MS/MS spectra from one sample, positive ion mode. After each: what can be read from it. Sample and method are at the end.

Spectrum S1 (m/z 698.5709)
TOP (70-100%): 416.317 [C26H42NO3+]. MID (10-30%): 135.116,161.136,187.150,241.195 [C18H25+],323.269,341.288,417.316. LOW (0-10%): 76.041,109.104,115.056,149.130,173.135,199.149 [C15H19+],213.163 [C16H21+],227.171,266.177,695.537.
Call: Tentatively CCCCCCCCC=CCCCCCCCC(=O)OC1CCC2(C)C(CCC3C2CCC2(C)C(C(C)CCC(=O)NCC(=O)O)CCC32)C1 or a related isomer (C44H75NO5, [M+H]+). Estimated probability 0.50. tR 435 s.
Possible structures for C44H75NO5 [M+H]+ (probability): CCCCCCCCC=CCCCCCCCC(=O)OC1CCC2(C)C(CCC3C2CCC2(C)C(C(C)CCC(=O)NCC(=O)O)CCC32)C1 (0.40); something else (0.60)

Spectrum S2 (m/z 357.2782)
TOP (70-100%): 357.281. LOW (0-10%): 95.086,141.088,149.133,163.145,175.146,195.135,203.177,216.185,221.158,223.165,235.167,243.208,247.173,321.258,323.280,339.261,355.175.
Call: Best ion formula, uncertain: C24H37O2+. tR 466 s.

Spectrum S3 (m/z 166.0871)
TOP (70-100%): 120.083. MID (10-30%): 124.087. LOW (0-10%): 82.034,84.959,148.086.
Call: Losses from the precursor: CH2O2 to 120.083. tR 382 s.

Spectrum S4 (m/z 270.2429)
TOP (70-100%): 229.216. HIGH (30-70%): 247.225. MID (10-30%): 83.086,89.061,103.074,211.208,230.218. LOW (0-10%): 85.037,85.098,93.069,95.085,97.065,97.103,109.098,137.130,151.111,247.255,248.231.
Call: Best ion formula, uncertain: C16H32NO2+. This ion alone may not settle the call. tR 362 s.

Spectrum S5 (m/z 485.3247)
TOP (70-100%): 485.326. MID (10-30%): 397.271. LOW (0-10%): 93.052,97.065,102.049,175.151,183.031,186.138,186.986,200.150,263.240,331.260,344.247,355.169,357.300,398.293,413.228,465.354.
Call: Best ion formula, uncertain: C28H46NaO5+. This ion alone may not settle the call. tR 349 s.

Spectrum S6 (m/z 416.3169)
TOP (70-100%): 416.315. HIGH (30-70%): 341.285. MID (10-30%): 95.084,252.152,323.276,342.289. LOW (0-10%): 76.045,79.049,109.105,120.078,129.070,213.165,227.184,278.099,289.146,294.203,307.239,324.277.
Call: Best ion formula, uncertain: C26H42NO3+. Possibly formed in the source. tR 434 s.

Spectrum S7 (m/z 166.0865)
TOP (70-100%): 120.080 [C8H10N+]. MID (10-30%): 103.054 [C8H7+]. LOW (0-10%): 84.044 [C4H6NO+],93.072,124.049,124.086,125.095,147.083,149.064,149.099.
Call: C9H12NO2+; most likely C9H11NO2 as [M+H]+. No structure assigned. A better scan would help confirm this. Estimated probability 0.72. tR 508 s.
Possible structures for C9H11NO2 [M+H]+ (probability): Phenylalanine, NC(Cc1ccccc1)C(=O)O (0.12); something else (0.88)

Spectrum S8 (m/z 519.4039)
TOP (70-100%): 357.280 [C24H37O2+]. MID (10-30%): 133.101 [C10H13+],147.115,247.167,358.277. LOW (0-10%): 81.070 [C6H9+],95.085 [C7H11+],109.101 [C8H13+],149.130,161.134,195.143,197.136,201.133,205.955,221.154 [C14H21O2+],243.211 [C18H27+],321.255,339.269.
Call: C32H55O5+; most likely C32H54O5 as [M+H]+. No structure assigned. Likely class: Steroids and steroid derivatives. Estimated probability 0.74. tR 430 s.
Possible structures for C32H54O5 [M+H]+ (probability): CCCCCCCC(=O)OC1CCC2(C)C(CCC3C2CC(O)C2(C)C(C(C)CCC(=O)O)CCC32)C1 (0.39); CC(CCC(=O)O)C1CCC2C3CCC4CC(OC(=O)C(C)(C)C(C)(C)C)CCC4(C)C3CC(O)C12C (0.06); something else (0.55)

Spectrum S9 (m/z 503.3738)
TOP (70-100%): 355.262 [C24H35O2+]. MID (10-30%): 245.154 [C16H21O2+],309.257 [C23H33+],337.253,356.269,373.277. LOW (0-10%): 105.069 [C8H9+],125.093,131.107 [C7H15O2+],163.107,163.145,219.173,227.141,229.162,310.257,319.244,338.258,357.265.
Call: Best ion formula, uncertain: C31H51O5+. Estimated probability 0.54. tR 398 s.

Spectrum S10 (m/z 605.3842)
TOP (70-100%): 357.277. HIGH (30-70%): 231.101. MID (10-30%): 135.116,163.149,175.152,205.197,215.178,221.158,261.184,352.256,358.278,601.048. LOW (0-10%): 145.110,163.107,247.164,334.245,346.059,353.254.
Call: Best ion formula, uncertain: C38H53O6+. A better scan would help confirm this. tR 406 s.

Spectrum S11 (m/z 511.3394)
TOP (70-100%): 511.341 [C30H48NaO5+ (precursor)]. HIGH (30-70%): 395.255 [C24H36NaO3+]. MID (10-30%): 142.023,369.348,509.284. LOW (0-10%): 81.071 [C6H9+],131.041,135.043 [C8H7O2+],147.119,162.093,197.153 [C12H21O2+],221.225,265.175,267.105,277.059,313.277,392.249,397.269.
Call: Best ion formula, uncertain: C30H48NaO5+. Estimated probability 0.81. tR 378 s.

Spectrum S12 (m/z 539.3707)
TOP (70-100%): 539.369 [C32H52NaO5+ (precursor)]. MID (10-30%): 395.255 [C24H36NaO3+]. LOW (0-10%): 99.049,128.006,141.054 [C7H9O3+],196.095,203.144,305.159,338.118,396.258,397.166,400.209,405.388,414.290,497.279,536.311,537.359,537.410.
Call: Best ion formula, uncertain: C32H52NaO5+. This ion alone may not settle the call. Estimated probability 0.79. tR 418 s.

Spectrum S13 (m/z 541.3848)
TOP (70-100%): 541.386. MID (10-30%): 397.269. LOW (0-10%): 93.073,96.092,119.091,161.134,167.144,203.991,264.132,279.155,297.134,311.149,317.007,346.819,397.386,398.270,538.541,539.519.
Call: Best ion formula, uncertain: C32H54NaO5+. This ion alone may not settle the call. tR 430 s.

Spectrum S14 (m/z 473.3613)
TOP (70-100%): 357.279 [C24H37O2+]. MID (10-30%): 159.119,358.282. LOW (0-10%): 95.085 [C7H11+],97.100 [C7H13+],107.085 [C8H11+],119.085 [C9H11+],135.118 [C10H15+],147.114,149.132 [C11H17+],175.146,193.123 [C12H17O2+],195.134,201.167,207.149,221.151,301.216 [C20H29O2+],339.269 [C24H35O+].
Call: Best ion formula, uncertain: C30H49O4+. Estimated probability 0.81. tR 390 s.

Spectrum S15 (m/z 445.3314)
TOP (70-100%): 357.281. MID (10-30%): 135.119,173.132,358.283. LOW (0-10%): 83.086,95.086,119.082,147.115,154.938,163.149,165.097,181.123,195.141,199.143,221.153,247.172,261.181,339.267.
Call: Best ion formula, uncertain: C28H45O4+. This ion alone may not settle the call. tR 349 s.

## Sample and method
Species: Homo sapiens
Acquired on: maXis
Study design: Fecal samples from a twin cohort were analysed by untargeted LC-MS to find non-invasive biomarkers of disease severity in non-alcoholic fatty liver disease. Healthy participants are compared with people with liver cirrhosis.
Run details: material: feces; extract: methanol-water (1:1); method: reverse phase C18, ESI positive, maXis II; clinical group: healthy
Title: twin study
